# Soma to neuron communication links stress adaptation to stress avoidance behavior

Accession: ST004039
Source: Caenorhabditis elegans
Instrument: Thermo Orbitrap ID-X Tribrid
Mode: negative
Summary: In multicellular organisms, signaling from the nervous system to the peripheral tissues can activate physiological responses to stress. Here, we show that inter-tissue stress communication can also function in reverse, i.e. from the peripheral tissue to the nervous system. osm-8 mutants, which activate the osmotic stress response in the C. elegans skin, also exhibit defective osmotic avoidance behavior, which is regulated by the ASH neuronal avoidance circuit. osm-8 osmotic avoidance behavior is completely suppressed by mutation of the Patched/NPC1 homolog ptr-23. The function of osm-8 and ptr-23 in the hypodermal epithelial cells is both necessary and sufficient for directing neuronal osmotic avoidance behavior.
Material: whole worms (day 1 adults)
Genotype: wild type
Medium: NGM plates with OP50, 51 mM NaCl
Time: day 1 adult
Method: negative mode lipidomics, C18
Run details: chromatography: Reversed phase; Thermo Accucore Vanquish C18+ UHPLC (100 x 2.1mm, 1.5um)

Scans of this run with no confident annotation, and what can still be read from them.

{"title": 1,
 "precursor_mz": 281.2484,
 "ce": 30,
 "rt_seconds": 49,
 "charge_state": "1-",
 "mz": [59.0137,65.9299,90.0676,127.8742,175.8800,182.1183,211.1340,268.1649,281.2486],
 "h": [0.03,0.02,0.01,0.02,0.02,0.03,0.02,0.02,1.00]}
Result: Composition C18H33O2-; not identified further. A better scan would help confirm this.

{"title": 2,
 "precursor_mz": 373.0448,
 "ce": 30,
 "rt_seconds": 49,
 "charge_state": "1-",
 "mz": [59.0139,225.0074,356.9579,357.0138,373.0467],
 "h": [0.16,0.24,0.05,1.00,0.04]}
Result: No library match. Formula candidates: C15H18ClN2O3S2- 0.16.

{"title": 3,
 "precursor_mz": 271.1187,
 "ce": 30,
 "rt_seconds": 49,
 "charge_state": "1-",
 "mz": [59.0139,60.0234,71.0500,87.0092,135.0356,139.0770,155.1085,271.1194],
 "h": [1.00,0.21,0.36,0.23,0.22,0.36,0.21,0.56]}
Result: Ion formula probably C13H19O6-. Estimated probability 0.59. The spectrum may be mixed.
Peak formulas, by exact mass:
  271.1194 C13H19O6- precursor
  155.1085 C9H15O2-
  139.0770 C8H11O2-
  87.0092 C3H3O3-
  71.0500 C4H7O-
  59.0139 C2H3O2-

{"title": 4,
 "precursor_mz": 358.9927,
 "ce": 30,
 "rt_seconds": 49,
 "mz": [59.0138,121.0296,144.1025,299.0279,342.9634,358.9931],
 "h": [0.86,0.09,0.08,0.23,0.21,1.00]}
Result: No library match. Formula candidates: C9H13O11P2- 0.09. The spectrum may be mixed.

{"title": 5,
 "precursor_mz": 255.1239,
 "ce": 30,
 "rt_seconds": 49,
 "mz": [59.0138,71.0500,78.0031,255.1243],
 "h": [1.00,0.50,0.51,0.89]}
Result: Composition C13H19O5-; not identified further. A better scan would help confirm this. Estimated probability 0.98. The spectrum may be mixed.
Peak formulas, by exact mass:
  255.1243 C13H19O5- precursor
  71.0500 C4H7O-
  59.0138 C2H3O2-

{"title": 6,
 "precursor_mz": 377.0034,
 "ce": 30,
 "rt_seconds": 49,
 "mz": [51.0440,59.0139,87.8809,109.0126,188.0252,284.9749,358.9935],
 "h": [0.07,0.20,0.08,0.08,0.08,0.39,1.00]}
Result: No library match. Formula candidates: C18H8ClF2O5- 0.23. Neutral losses: H2O to 358.9935.

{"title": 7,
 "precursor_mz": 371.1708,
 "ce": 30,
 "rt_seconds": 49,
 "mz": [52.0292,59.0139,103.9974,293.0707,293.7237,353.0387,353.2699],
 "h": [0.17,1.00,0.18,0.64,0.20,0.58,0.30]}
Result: Ion formula probably C18H27O8-. A better scan would help confirm this. Much of the strong signal is not assigned to this ion. The spectrum may be mixed.

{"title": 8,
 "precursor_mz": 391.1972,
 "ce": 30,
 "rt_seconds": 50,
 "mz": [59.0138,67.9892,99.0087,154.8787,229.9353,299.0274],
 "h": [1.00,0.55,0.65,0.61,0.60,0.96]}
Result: Composition C18H31O9-; not identified further. A better scan would help confirm this. The spectrum may be mixed.

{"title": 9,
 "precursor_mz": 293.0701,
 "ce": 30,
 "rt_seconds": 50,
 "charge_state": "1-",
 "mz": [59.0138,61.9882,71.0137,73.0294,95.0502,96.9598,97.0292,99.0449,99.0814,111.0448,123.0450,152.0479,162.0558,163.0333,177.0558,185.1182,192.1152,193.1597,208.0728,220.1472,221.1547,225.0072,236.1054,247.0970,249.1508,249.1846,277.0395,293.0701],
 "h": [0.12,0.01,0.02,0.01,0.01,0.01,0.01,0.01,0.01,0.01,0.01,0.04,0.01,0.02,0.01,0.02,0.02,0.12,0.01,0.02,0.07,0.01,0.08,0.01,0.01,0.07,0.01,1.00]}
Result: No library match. No formula scored well.

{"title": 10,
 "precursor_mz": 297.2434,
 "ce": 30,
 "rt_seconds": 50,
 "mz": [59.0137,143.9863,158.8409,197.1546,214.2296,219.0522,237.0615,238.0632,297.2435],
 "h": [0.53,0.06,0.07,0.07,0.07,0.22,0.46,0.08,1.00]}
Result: Composition C18H33O3-; not identified further. A better scan would help confirm this. The spectrum may be mixed.

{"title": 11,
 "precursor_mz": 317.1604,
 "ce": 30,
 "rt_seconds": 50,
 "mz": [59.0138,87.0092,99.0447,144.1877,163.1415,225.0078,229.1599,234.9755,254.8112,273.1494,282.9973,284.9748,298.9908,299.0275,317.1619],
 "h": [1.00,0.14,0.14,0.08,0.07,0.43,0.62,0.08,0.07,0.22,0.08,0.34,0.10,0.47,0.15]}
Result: Composition C15H25O7-; not identified further. A better scan would help confirm this. Much of the strong signal is not assigned to this ion. The spectrum may be mixed.

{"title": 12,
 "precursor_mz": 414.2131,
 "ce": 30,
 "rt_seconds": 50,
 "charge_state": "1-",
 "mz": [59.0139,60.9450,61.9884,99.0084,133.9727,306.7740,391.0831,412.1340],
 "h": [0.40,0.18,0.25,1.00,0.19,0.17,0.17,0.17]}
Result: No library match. Formula candidates: C20H32NO8- 0.67. If C20H32NO8-: fragments: 133.9727 C2NO6-, 99.0084 C4H3O3-, 59.0139 C2H3O2-.

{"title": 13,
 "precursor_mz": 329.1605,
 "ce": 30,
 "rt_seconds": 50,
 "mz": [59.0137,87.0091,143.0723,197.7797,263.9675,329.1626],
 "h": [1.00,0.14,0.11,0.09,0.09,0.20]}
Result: Ion formula probably C16H25O7-. A better scan would help confirm this. Estimated probability 0.83. The spectrum may be mixed.
Peak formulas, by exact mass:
  329.1626 C16H25O7- precursor
  143.0723 C7H11O3-
  87.0091 C3H3O3-
  59.0137 C2H3O2-

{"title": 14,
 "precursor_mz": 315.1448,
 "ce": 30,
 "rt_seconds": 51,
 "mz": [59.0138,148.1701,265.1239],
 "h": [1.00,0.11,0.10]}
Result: Ion formula probably C15H23O7-. Estimated probability 0.67. The spectrum may be mixed.
Peak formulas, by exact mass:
  59.0138 C2H3O2-

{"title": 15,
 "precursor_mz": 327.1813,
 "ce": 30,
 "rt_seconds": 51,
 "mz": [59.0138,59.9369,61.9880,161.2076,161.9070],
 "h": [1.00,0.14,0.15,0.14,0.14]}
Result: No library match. No formula scored well. The spectrum may be mixed.
